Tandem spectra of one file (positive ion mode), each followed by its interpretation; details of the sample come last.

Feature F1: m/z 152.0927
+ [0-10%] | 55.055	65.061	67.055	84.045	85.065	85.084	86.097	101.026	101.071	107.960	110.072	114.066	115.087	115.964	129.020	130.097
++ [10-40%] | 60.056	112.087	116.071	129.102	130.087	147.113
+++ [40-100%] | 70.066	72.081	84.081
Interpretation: Mass differences fit 2 H2O to 116.071. Tentative composition C5H14NO4+. Retention time: 1.0 min.

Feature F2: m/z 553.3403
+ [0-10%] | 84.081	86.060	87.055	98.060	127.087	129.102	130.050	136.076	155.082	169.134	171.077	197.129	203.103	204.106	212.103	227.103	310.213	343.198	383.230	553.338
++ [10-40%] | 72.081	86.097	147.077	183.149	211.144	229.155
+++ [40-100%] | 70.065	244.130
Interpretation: Small ions: 147.077 C5H11N2O3+, 136.076 C8H10NO+, 130.050 C5H8NO3+, 127.087 C6H11N2O+, 86.097 C5H12N+, 86.060 C4H8NO+, 72.081 C4H10N+, 70.065 C4H8N+. Often a marker: 86.097 (leucine or isoleucine immonium), 70.065 (proline immonium); isomers are possible. No confident formula. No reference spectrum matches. Retention time: 1.2 min.

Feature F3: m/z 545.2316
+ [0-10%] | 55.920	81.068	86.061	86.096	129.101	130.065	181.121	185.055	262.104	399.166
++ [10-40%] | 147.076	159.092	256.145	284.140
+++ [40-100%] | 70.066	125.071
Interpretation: Small ions: 159.092 C10H11N2+, 147.076 C5H11N2O3+, 130.065 C9H8N+, 125.071 C6H9N2O+, 86.096 C5H12N+, 70.066 C4H8N+. Often a marker: 159.092 (tryptophan immonium), 70.066 (proline immonium); isomers are possible. No confident formula. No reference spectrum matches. Retention time: 3.3 min.

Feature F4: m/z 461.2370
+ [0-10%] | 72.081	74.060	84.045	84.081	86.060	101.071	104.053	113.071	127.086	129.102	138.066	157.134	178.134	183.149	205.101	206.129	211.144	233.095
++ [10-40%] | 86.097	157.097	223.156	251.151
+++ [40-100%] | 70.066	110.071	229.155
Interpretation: Small ions: 157.097 C7H13N2O2+, 129.102 C6H13N2O+, 110.071 C5H8N3+, 86.097 C5H12N+, 72.081 C4H10N+, 70.066 C4H8N+. Often a marker: 110.071 (histidine immonium), 86.097 (leucine or isoleucine immonium), 70.066 (proline immonium); isomers are possible. No confident formula. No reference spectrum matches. Retention time: 1.2 min.

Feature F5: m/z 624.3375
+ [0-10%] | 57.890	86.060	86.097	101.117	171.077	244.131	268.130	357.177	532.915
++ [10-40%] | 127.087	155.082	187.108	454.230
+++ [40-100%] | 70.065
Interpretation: Small ions: 171.077 C7H11N2O3+, 155.082 C7H11N2O2+, 127.087 C6H11N2O+, 86.097 C5H12N+, 86.060 C4H8NO+, 70.065 C4H8N+. Often a marker: 70.065 (proline immonium); isomers are possible. No confident formula. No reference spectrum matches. Retention time: 3.8 min.

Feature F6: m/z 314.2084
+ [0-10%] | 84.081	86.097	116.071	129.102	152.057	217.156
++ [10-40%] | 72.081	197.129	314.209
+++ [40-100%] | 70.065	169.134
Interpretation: [M+H]+ of C15H27N3O4; probably Pro-Val-Val, CC(C)C(NC(=O)C(NC(=O)C1CCCN1)C(C)C)C(=O)O or a near isomer. Confidence 0.74. Retention time: 2.2 min.
Ranked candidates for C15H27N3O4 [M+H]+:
- Pro-Val-Val, CC(C)C(NC(=O)C(NC(=O)C1CCCN1)C(C)C)C(=O)O, p=74%
- none of these, p=26%

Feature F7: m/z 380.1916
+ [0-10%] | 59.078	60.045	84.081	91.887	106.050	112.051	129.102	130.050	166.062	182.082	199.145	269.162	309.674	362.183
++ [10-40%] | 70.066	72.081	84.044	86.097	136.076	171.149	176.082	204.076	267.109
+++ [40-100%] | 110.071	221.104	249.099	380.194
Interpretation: Ion C17H26N5O5+, likely [M+H]+ of C17H25N5O5; structure open. Confidence 0.73. Retention time: 3.1 min.

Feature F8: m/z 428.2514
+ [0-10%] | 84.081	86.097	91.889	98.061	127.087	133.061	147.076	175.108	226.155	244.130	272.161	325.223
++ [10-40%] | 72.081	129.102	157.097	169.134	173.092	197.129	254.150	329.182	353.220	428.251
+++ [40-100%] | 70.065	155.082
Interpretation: Mass differences fit C2H5NO2 to 353.220. Ion C19H34N5O6+, likely [M+H]+ of C19H33N5O6; structure open. This scan alone may not settle the call. Confidence 0.78. Retention time: 2.6 min.
Ranked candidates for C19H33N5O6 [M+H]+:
- CC(C)C(N)C(=O)NCC(=O)N1CCCC1C(=O)NC(C(=O)NCC(=O)O)C(C)C (in silico), p=11%
- CC(C)C(N)C(=O)N1CCCC1C(=O)NCC(=O)NC(C(=O)NCC(=O)O)C(C)C, p=7%
- none of these, p=82%

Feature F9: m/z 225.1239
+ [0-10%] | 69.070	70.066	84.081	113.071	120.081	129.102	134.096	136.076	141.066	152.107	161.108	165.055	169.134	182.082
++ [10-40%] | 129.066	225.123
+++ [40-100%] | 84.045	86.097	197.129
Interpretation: Mass differences fit CO to 197.129. Ion C11H17N2O3+, likely [M+H]+ of C11H16N2O3; structure open. Confidence 0.78. Retention time: 3.4 min.

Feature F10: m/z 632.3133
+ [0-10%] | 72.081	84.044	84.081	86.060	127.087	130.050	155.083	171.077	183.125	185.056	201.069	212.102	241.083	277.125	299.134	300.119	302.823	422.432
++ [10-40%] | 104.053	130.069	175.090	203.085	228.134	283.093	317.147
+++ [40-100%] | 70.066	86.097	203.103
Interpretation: Small ions: 171.077 C7H11N2O3+, 127.087 C6H11N2O+, 86.097 C5H12N+, 86.060 C4H8NO+, 84.081 C5H10N+, 84.044 C4H6NO+, 72.081 C4H10N+, 70.066 C4H8N+. Often a marker: 86.097 (leucine or isoleucine immonium), 70.066 (proline immonium); isomers are possible. No confident formula. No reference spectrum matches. Retention time: 4.0 min.

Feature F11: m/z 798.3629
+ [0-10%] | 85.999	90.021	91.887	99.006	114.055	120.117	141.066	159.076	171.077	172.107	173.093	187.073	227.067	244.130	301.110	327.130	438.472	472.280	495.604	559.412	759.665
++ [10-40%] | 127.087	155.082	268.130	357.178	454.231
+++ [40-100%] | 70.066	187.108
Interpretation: Tentative composition C33H52N9O14+. Confidence 0.67. Retention time: 1.8 min.

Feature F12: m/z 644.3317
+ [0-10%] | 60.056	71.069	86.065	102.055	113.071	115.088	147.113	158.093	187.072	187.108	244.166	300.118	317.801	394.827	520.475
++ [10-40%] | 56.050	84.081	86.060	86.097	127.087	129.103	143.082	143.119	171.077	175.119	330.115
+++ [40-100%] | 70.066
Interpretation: Small ions: 171.077 C7H11N2O3+, 143.082 C6H11N2O2+, 129.103 C6H13N2O+, 127.087 C6H11N2O+, 86.097 C5H12N+, 86.060 C4H8NO+, 84.081 C5H10N+, 70.066 C4H8N+. Often a marker: 86.097 (leucine or isoleucine immonium), 70.066 (proline immonium); isomers are possible. No confident formula. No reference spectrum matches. Retention time: 1.5 min.

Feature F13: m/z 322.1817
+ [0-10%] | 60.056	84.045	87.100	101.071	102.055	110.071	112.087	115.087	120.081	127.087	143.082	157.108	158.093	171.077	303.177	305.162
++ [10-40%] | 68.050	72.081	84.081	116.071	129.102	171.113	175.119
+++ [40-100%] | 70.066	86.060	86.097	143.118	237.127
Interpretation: Small ions: 143.118 C7H15N2O+, 116.071 C5H10NO2+, 86.097 C5H12N+, 86.060 C4H8NO+, 84.081 C5H10N+, 72.081 C4H10N+, 70.066 C4H8N+, 68.050 C4H6N+. Often a marker: 86.097 (leucine or isoleucine immonium), 70.066 (proline immonium); isomers are possible. No confident formula. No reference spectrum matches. Retention time: 1.5 min.

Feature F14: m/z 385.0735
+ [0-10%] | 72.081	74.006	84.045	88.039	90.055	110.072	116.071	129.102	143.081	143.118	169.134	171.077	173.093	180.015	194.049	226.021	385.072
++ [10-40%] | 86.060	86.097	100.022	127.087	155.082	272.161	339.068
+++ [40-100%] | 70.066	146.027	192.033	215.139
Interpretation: Mass differences fit CH2O2 to 339.068. Small ions: 171.077 C7H11N2O3+, 155.082 C7H11N2O2+, 143.081 C6H11N2O2+, 127.087 C6H11N2O+, 86.097 C5H12N+, 86.060 C4H8NO+, 72.081 C4H10N+, 70.066 C4H8N+. Often a marker: 86.097 (leucine or isoleucine immonium), 70.066 (proline immonium); isomers are possible. Tentative formulas, best first: C12H21N2O8S2+ (score 0.89, explains 93%). The first would be C12H20N2O8S2 as [M+H]+. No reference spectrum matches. Retention time: 1.6 min.

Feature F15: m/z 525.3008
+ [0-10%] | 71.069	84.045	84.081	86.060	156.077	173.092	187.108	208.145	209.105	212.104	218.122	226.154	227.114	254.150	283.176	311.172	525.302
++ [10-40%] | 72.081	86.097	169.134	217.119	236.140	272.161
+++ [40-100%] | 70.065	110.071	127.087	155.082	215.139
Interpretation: Tentative composition C24H41N6O7+. Confidence 0.72. Retention time: 4.2 min.

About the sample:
Source given for the study: 818|Bacteroides thetaiotaomicron
Mass spectrometer: Q Exactive
Sample: extract: C18 SPE, methanol-water (1:1); medium: PSB; time: 72 h; method: C18 reverse phase, positive mode, Q Exactive; treatment: Mayonnaise extract
Data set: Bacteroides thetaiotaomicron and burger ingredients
